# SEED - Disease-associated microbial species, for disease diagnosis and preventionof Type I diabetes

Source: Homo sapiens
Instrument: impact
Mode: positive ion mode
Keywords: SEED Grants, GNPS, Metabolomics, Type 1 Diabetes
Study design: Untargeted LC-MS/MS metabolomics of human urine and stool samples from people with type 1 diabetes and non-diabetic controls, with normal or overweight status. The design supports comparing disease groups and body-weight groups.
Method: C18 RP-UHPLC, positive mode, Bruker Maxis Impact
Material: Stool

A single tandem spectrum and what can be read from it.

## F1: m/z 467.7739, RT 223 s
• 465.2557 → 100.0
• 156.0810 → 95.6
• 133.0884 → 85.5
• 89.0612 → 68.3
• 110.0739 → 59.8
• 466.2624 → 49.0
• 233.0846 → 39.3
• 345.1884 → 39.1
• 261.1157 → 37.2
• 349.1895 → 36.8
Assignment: By mass alone: 89.0612 C4H9O2+. Often a marker: 89.0612 (polyethylene glycol unit); isomers are possible. No formula scored well. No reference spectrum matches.
